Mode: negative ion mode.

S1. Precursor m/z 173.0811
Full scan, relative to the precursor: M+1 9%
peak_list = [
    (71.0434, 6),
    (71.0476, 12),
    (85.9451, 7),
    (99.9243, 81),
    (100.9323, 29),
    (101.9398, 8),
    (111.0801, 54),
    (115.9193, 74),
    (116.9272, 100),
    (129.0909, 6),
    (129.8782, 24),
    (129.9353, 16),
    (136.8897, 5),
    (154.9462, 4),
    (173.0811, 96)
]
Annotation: Likely inorganic or metal-containing ion. Elutes at 219 s. CE 21.5.

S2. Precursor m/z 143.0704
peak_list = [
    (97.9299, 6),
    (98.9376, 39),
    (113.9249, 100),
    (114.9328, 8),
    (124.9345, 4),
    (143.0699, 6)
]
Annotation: Likely inorganic or metal-containing ion. The spectrum may be mixed. Elutes at 218 s. CE 21.5.

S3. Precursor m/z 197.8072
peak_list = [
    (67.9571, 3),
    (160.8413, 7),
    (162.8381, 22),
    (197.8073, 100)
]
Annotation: Likely inorganic or metal-containing ion. This scan alone may not settle the call. Elutes at 219 s. CE 21.5.

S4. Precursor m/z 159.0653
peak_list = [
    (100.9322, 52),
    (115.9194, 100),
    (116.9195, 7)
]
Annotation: Likely inorganic or metal-containing ion. The spectrum may be mixed. Elutes at 219 s. CE 21.5.

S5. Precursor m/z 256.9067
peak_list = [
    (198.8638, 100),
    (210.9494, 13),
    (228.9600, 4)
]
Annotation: Likely inorganic or metal-containing ion. This scan alone may not settle the call. Elutes at 220 s. CE 21.5.

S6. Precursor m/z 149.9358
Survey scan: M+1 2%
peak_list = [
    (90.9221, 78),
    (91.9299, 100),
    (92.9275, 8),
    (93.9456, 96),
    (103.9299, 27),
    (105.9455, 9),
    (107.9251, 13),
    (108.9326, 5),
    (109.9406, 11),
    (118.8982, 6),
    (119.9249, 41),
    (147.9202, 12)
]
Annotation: Likely inorganic or metal-containing ion. Elutes at 219 s. CE 21.5.

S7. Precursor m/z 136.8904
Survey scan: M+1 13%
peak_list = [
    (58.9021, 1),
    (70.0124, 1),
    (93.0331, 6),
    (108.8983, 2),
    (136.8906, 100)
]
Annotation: Likely inorganic or metal-containing ion. This scan alone may not settle the call. Elutes at 219 s. CE 21.5.

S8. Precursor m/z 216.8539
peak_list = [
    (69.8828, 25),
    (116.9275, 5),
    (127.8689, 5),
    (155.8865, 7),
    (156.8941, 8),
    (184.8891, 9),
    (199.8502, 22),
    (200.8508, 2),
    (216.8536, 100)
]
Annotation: Likely inorganic or metal-containing ion. Elutes at 218 s. CE 21.5.

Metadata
Species: Solanum lycopersicum
Acquired on: Thermo Q Exactive Plus Orbitrap
Extract: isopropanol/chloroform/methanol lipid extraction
Treatment: control (no waterlogging)
Material: roots
Strain: Moneymaker
Method: C30 reversed phase, negative mode
This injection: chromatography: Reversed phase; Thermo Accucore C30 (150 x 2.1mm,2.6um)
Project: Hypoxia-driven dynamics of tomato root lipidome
